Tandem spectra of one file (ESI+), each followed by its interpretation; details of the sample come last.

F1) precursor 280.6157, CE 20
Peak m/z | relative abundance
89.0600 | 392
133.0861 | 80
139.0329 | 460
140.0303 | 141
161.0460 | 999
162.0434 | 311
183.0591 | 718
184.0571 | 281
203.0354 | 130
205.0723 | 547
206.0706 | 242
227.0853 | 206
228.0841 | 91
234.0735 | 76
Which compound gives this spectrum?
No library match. Formula: undetermined.

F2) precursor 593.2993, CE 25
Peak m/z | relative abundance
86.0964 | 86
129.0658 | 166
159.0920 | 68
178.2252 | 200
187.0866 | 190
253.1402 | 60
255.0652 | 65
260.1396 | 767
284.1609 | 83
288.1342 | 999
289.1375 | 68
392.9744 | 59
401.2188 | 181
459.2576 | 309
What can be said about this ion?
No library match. Formula: undetermined. Low-mass fragments fit 159.0920 C10H11N2+, 129.0658 C5H9N2O2+, 86.0964 C5H12N+.

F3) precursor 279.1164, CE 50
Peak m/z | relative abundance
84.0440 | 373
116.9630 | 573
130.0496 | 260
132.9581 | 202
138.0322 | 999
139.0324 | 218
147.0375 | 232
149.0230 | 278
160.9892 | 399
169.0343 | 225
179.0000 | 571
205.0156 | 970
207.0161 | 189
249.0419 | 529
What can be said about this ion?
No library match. Formula: undetermined.

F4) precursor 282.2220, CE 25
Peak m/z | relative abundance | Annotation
89.0599 | 7 | 
134.0966 | 9 | C9H12N+
211.1359 | 11 | C15H17N+•
282.2219 | 999 | precursor
What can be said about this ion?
Likely formula C20H27N ([M+H]+, ion C20H28N+). Confidence 0.89.

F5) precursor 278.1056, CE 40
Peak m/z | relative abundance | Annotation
55.0179 | 484 | C3H3O+
56.9647 | 98 | 
69.0700 | 576 | C5H9+
76.0217 | 999 | C2H6NS+
84.0443 | 194 | C4H6NO+
84.9596 | 163 | 
87.0262 | 82 | C4H7S+
97.0649 | 761 | C6H9O+
115.0752 | 111 | C6H11O2+
118.0321 | 322 | C4H8NOS+
130.0496 | 99 | C5H8NO3+
172.0789 | 384 | C8H14NOS+
210.0435 | 85 | C6H12NO5S+ (C5H8 lost)
254.9945 | 104 | 
Identity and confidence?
Tentative composition C11H20NO5S+. Confidence 0.54.

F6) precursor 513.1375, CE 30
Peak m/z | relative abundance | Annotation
337.1054 | 999 | C18H18NaO5+
What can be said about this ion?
Likely formula C24H26O11 ([M+Na]+, ion C24H26NaO11+). Another ion of the same compound would help confirm this. Confidence 0.80.

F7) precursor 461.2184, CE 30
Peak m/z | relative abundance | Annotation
69.0011 | 54 | 
95.0563 | 59 | 
239.1794 | 90 | C18H23+
255.1980 | 64 | 
267.1751 | 999 | C19H23O+
285.0760 | 213 | C16H13O5+
285.1089 | 72 | 
285.1855 | 154 | C19H25O2+
335.0114 | 65 | 
339.0754 | 126 | 
357.0869 | 75 | 
381.0971 | 78 | 
409.9675 | 62 | 
448.0519 | 71 | 
Best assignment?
Tentative composition C25H33O8+. Another ion of the same compound would help confirm this. Confidence 0.62.

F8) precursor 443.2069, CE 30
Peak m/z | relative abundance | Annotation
95.0853 | 73 | C7H11+
109.1011 | 164 | C8H13+
137.0596 | 101 | C8H9O2+
209.0380 | 120 | 
236.0352 | 83 | 
239.1795 | 320 | C18H23+
267.1221 | 88 | 
267.1568 | 159 | 
267.1743 | 552 | C19H23O+
285.1849 | 145 | C19H25O2+
321.0973 | 97 | C16H17O7+
341.0911 | 93 | 
384.1125 | 97 | 
443.2071 | 999 | precursor
Best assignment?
Tentative composition C25H31O7+. Confidence 0.56.

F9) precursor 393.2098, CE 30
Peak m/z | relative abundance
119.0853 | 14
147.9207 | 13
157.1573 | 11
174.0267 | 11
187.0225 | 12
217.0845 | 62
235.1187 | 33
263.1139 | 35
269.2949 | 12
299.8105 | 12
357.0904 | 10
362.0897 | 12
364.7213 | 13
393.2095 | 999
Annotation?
The ion is C16H34NaO9+. Another ion of the same compound would help confirm this.

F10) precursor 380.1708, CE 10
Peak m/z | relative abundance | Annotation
168.1021 | 28 | C9H14NO2+
169.1224 | 8 | C10H17O2+
195.0652 | 12 | C10H11O4+
215.1392 | 13 | 
380.1706 | 999 | precursor
Best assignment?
Likely formula C19H25NO7 ([M+H]+, ion C19H26NO7+). Confidence 0.80.
Candidates for C19H25NO7 [M+H]+, with the chance of each: COc1cc(C(=O)OC2(C(=O)O)CC3CCC(C2)N3C)cc(OC)c1OC: 34%; COc1cc(C(=O)N2C(C(=O)O)COC23CCCCC3)cc(OC)c1OC: 4%; something else: 62%

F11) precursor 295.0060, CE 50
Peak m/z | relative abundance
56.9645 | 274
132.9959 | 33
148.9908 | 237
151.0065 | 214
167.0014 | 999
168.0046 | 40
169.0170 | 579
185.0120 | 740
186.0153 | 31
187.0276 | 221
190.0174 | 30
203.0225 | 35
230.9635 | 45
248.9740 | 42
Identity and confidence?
Reads as calcium adduct ion (CaC10H11N2O4S+). Confidence 0.54.

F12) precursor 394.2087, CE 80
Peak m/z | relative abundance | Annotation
55.0543 | 36 | 
56.9648 | 30 | 
72.0810 | 50 | C4H10N+
81.0449 | 66 | C4H5N2+
95.0605 | 44 | C5H7N2+
106.0653 | 46 | C7H8N+
108.0557 | 39 | 
109.0635 | 31 | 
110.0714 | 75 | C5H8N3+
120.0556 | 40 | 
134.0966 | 157 | C9H12N+
136.0506 | 999 | C6H6N3O+
192.0644 | 28 | 
235.1188 | 30 | 
Identity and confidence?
Likely formula C18H27N5O5 ([M+H]+, ion C18H28N5O5+). This scan alone may not settle the call. Confidence 0.77.

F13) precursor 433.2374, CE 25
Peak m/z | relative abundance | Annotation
60.0810 | 41 | C3H10N+
85.0287 | 115 | C4H5O2+
89.0599 | 19 | C4H9O2+
122.0273 | 17 | C3H8NO2S+
130.0865 | 74 | C6H12NO2+
133.0861 | 17 | C6H13O3+
144.1021 | 70 | C7H14NO2+
151.1120 | 48 | C10H15O+
169.1226 | 50 | C10H17O2+
253.1438 | 421 | C14H21O4+
257.0798 | 21 | C7H17N2O6S+
298.2017 | 35 | C16H28NO4+
312.2173 | 30 | C17H30NO4+
433.2371 | 999 | precursor
Best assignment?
Likely formula C20H36N2O6S ([M+H]+, ion C20H37N2O6S+). Confidence 0.72.
Candidates for C20H36N2O6S [M+H]+, with the chance of each: CCCCCC=CC(CC(=O)OC(CC(=O)[O-])C[N+](C)(C)C)SCC(N)C(=O)O (in silico): 10%; CCCCCC=CC(CC(=O)OC(CCC(=O)[O-])[N+](C)(C)C)SCC(N)C(=O)O (in silico): 5%; something else: 85%

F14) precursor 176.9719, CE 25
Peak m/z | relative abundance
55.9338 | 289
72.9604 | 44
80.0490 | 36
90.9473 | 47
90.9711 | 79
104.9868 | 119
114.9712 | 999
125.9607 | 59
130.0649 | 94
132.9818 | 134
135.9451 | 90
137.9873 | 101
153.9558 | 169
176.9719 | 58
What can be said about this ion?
Likely inorganic or metal-containing ion. Confidence 0.80.

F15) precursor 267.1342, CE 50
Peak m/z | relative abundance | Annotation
80.0497 | 38 | 
84.0810 | 153 | C5H10N+
106.0652 | 16 | 
117.0701 | 21 | 
130.0863 | 15 | 
134.0966 | 999 | C9H12N+
136.0521 | 17 | 
151.0755 | 20 | 
154.0626 | 45 | 
161.1074 | 90 | C10H13N2+
162.0915 | 96 | C10H12NO+
182.0574 | 26 | 
197.0810 | 25 | 
198.0241 | 30 | 
Which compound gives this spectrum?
Likely formula C13H18N2O4 ([M+H]+, ion C13H19N2O4+). Confidence 0.86.
Candidates for C13H18N2O4 [M+H]+, with the chance of each: CC(=O)NC(CCCCn1cccc1C=O)C(=O)O (in silico): 22%; something else: 78%

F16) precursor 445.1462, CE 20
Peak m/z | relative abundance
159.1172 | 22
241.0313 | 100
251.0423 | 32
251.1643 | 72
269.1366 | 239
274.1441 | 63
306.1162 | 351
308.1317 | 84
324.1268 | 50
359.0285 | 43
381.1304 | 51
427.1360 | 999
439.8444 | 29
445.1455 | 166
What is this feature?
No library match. Formula: undetermined. Losses from the precursor: H2O to 427.1360.

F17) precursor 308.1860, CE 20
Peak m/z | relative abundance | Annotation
84.0810 | 206 | C5H10N+
100.0756 | 39 | C5H10NO+
102.0915 | 709 | C5H12NO+
114.0664 | 65 | 
131.0492 | 29 | C9H7O+
207.1017 | 206 | C12H15O3+
241.0008 | 25 | 
241.9779 | 53 | 
244.1024 | 35 | 
266.0344 | 30 | 
267.0333 | 29 | 
285.1005 | 30 | 
290.1745 | 102 | 
308.1858 | 999 | precursor
Identity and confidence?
Likely formula C17H25NO4 ([M+H]+, ion C17H26NO4+). Confidence 0.81.

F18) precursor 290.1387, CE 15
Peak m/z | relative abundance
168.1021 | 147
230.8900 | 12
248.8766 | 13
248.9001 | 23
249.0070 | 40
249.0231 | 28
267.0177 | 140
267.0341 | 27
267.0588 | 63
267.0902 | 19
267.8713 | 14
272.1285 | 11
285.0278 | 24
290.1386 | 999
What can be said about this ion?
Likely formula C16H19NO4 ([M+H]+, ion C16H20NO4+).

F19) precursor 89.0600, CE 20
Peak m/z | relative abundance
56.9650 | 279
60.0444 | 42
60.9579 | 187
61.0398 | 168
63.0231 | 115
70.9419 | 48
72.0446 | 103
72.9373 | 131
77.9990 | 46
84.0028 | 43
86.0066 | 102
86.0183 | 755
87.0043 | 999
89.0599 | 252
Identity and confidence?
The ion is C4H9O2+. Possibly formed in the source. Some main peaks are unassigned, so the spectrum may be mixed.

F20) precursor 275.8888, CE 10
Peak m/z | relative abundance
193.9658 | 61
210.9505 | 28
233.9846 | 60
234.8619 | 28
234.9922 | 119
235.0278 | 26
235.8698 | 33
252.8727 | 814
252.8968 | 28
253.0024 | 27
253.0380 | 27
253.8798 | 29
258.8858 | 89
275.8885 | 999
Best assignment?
Likely inorganic or metal-containing ion. Confidence 0.80.

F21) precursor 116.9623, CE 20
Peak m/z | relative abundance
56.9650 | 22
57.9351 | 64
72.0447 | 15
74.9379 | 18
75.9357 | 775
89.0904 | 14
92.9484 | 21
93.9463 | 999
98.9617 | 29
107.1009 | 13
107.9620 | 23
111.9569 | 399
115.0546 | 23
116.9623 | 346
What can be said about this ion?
Likely inorganic or metal-containing ion. Confidence 0.80.

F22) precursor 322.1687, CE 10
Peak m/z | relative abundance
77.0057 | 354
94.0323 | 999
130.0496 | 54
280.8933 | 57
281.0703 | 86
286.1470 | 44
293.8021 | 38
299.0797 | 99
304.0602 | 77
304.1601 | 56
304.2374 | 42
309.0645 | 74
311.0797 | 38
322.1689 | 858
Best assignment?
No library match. Candidate ion formulas, none certain: C14H28NO5S+, score 0.74. If right, neutral C14H27NO5S, [M+H]+. If C14H28NO5S+: peaks explained: 286.1470 C14H24NO3S+, 130.0496 C5H8NO3+, 94.0323 C2H8NOS+, 77.0057 C2H5OS+.

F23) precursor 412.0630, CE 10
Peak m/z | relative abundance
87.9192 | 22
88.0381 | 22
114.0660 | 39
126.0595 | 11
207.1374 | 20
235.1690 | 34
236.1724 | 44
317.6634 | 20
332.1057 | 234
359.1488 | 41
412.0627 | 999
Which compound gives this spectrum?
Tentative composition C16H18N3O6S2+. This scan alone may not settle the call.

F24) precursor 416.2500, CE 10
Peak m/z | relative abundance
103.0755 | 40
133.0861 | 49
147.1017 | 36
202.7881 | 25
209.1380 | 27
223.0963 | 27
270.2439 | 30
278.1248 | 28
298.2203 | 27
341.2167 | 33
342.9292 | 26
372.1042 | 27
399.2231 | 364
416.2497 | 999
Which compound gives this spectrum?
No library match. Candidate ion formulas, none certain: C17H38NO10+, score 0.71. If right, neutral C17H34O10, [M+NH4]+. If C17H38NO10+: peaks explained: 399.2231 C17H35O10+, 341.2167 C15H33O8+, 270.2439 C16H32NO2+, 223.0963 C12H15O4+, 209.1380 C9H21O5+, 147.1017 C7H15O3+, 133.0861 C6H13O3+, 103.0755 C5H11O2+. Losses from the precursor: NH3 to 399.2231.

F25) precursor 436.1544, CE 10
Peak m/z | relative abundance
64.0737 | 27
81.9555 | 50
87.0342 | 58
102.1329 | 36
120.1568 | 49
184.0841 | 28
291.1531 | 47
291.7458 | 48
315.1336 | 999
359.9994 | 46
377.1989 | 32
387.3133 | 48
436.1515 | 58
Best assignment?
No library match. Candidate ion formulas, none certain: C20H26N3O6S+, score 0.31.

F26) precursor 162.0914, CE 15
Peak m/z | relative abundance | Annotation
80.0497 | 17 | C5H6N+ (C5H6O lost)
105.0337 | 46 | C7H5O+ (C3H7N lost)
108.0446 | 15 | C6H6NO+ (C4H6 lost)
117.0700 | 15 | C9H9+ (CH3NO lost)
117.9798 | 17 | 
118.0651 | 11 | 
121.0190 | 30 | 
127.0189 | 15 | 
134.0966 | 334 | C9H12N+ (CO lost)
135.0998 | 23 | 
138.9861 | 97 | 
139.0295 | 115 | 
139.9823 | 11 | 
162.0914 | 999 | precursor
Identity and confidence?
Tentative composition C10H12NO+. Confidence 0.72.
Candidates for C10H11NO [M+H]+, with the chance of each: 1,3,6,7-tetrahydro-3-benzazepin-2-one, O=C1CC2=C(C=CN1)CCC=C2: 6%; 4-methyl-2,3-dihydroindole-1-carbaldehyde, Cc1cccc2c1CCN2C=O: 5%; 5-methyl-2,3-dihydroindole-1-carbaldehyde, Cc1ccc2c(c1)CCN2C=O: 4%; 6-ethyl-1,3-dihydroindol-2-one, CCc1ccc2c(c1)NC(=O)C2: 3%; something else: 82%

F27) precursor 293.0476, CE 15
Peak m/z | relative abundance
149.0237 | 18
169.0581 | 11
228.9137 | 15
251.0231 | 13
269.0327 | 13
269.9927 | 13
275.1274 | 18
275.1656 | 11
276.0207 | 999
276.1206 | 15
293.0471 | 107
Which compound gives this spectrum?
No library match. Candidate ion formulas, none certain: C17H10ClN2O+, score 0.69. If right, neutral C17H9ClN2O, [M+H]+. Losses from the precursor: NH3 to 276.0207.

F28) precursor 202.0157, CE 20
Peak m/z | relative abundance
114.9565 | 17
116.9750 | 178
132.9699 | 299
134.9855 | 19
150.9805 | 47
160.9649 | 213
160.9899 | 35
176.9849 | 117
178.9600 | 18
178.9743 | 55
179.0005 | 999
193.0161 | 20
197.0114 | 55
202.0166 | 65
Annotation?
Likely inorganic or metal-containing ion. Confidence 0.65.

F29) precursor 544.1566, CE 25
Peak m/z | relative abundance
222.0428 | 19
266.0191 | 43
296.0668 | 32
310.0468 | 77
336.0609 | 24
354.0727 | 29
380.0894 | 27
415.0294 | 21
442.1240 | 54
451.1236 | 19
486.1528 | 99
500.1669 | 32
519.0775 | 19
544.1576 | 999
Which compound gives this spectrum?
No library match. Formula: undetermined. Losses from the precursor: CO2 to 500.1669.

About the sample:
Species named by the depositors: Homo sapiens
Project: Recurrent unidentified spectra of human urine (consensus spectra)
